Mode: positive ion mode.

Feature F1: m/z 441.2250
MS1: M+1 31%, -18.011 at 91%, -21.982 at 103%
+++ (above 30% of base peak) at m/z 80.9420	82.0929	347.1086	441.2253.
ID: Best ion formula, uncertain: C24H34NaO6+. Another ion of the same compound would help confirm this. Some main peaks are unassigned, so the spectrum may be mixed. Retention 2.9 min.

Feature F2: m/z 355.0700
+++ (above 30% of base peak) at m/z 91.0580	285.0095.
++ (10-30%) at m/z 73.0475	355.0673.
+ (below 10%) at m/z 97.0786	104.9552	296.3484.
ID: Reads as siloxane background ion. Retention 2.9 min.

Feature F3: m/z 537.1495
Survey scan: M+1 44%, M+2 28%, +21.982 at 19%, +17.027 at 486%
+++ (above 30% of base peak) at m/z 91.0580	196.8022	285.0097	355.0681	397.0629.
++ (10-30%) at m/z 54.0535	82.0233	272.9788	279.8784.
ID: Reads as siloxane background ion. Retention 2.9 min.

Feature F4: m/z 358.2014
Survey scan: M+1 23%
+++ (above 30% of base peak) at m/z 191.1068 [C12H15O2+ (C9H13NO2 lost)].
++ (10-30%) at m/z 161.0965 [C11H13O+ (C10H15NO3 lost)]	214.8827	300.0635	313.1158	315.1006	342.3627.
ID: Tentatively Bisphenol A diglycidyl ether, CC(C)(c1ccc(OCC2CO2)cc1)c1ccc(OCC2CO2)cc1 (C21H24O4, [M+NH4]+). Likely class: Benzene and substituted derivatives. Retention 2.9 min.
Structure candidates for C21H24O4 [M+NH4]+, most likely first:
- Bisphenol A diglycidyl ether, CC(C)(c1ccc(OCC2CO2)cc1)c1ccc(OCC2CO2)cc1, p=67%
- not listed, p=33%

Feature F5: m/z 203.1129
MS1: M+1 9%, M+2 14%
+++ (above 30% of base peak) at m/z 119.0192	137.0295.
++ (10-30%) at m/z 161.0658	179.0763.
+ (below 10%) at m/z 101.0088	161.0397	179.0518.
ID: Probably not a sample metabolite as such: magnesium adduct ion, MgC8H19O4+. Retention 2.9 min.

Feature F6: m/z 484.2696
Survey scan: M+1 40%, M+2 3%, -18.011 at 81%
+++ (above 30% of base peak) at m/z 135.0807 [C9H11O+]	197.8992	209.1172 [C12H17O3+]	248.2961	411.9262.
++ (10-30%) at m/z 68.9147.
ID: Ion C28H38NO6+, likely [M+NH4]+ of C28H34O6; structure open. Likely class: Benzene and substituted derivatives. A better scan would help confirm this. Retention 2.9 min.
Structure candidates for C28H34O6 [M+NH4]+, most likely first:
- CC(C)(c1ccc(OCC(O)CO)cc1)c1ccc(OCC(O)COCc2ccccc2)cc1 (in silico), p=20%
- not listed, p=80%

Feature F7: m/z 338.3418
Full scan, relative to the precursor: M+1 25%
+++ (above 30% of base peak) at m/z 97.1017 [C7H13+]	299.0612	338.3414 [C22H44NO+ precursor].
++ (10-30%) at m/z 57.0709 [C4H9+]	67.0420	69.0705 [C5H9+]	81.0705 [C6H9+]	83.0862 [C6H11+]	95.0859 [C7H11+]	107.0859 [C8H11+]	111.0797 [C7H11O+]	123.1167 [C9H15+]	135.1173 [C10H15+]	137.9767.
ID: The ion is C22H44NO+. Likely class: Fatty Acyls. Retention 2.9 min.

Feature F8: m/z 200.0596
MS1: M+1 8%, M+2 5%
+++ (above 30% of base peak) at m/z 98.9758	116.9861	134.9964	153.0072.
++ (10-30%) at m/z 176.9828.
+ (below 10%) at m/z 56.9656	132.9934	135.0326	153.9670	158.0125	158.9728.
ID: Probably not a sample metabolite as such: calcium adduct ion, CaC8H13N2Na+. Retention 2.9 min.

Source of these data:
Source: Homo sapiens
Instrument: Thermo Scientific Q Exactive Orbitrap
Treatment: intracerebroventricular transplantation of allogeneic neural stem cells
Material: cerebrospinal fluid
Clinical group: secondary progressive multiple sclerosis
Method: lipidomics positive mode
Time: 6 months after transplantation
Sample metadata: time group: FU6
Title: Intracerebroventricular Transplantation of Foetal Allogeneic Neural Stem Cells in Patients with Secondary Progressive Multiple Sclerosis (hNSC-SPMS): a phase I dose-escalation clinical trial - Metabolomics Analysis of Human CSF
